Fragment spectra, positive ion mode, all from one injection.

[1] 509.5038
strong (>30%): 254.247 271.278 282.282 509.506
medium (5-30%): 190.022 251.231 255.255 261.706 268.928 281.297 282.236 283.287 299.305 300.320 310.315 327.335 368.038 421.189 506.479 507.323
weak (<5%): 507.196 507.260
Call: Best ion formula, uncertain: C32H65N2O2+. A better scan would help confirm this. Eluted at 584 s.

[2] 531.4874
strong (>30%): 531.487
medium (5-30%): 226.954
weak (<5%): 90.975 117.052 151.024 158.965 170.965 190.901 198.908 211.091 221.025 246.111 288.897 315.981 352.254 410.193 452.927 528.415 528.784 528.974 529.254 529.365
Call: Best ion formula, uncertain: C32H64N2NaO2+. This ion alone may not settle the call. Eluted at 585 s.

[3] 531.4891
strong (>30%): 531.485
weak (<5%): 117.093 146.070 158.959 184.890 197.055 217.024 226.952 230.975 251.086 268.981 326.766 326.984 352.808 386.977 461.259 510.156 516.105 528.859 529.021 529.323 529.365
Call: Best ion formula, uncertain: C32H64N2NaO2+. This ion alone may not settle the call. Eluted at 586 s.

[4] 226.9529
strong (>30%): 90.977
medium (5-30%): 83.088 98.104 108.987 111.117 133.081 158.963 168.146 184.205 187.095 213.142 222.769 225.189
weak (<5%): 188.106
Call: Reads as salt cluster ion (C3H3O6Na4+). A better scan would help confirm this. Eluted at 586 s.

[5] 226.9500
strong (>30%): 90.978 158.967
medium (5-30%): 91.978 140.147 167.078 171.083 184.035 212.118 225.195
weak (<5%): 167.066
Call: Likely inorganic or metal-containing ion. Eluted at 587 s.

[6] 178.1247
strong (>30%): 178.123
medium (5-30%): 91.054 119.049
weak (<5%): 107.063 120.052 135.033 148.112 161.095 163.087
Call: Best ion formula, uncertain: C11H16NO+. Eluted at 590 s.
Peak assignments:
  91.054 C7H7+ loss of C4H9NO
  119.049 C8H7O+ loss of C3H9N
  148.112 C10H14N+ loss of CH2O
  178.123 C11H16NO+ (precursor)

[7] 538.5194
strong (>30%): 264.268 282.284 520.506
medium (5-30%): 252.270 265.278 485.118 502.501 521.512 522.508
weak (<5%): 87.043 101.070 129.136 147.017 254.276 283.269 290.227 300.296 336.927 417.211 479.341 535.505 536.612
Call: C34H68NO3+; most likely C34H67NO3 as [M+H]+. No structure assigned. A better scan would help confirm this. Eluted at 596 s.
Peak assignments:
  252.270 C17H34N+
  264.268 C18H34N+
  502.501 C34H64NO+ loss of 2 H2O

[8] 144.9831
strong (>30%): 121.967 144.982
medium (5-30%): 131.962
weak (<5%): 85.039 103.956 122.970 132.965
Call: Likely inorganic or metal-containing ion. Eluted at 599 s.

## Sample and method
Organism: Homo sapiens
Acquired on: maXis
Study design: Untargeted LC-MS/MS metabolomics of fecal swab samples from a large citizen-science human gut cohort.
Material: feces
Extract: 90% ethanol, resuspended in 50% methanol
Clinical group: unhealthy (not otherwise specified)
Project: AmericanGut3K dataset
Repository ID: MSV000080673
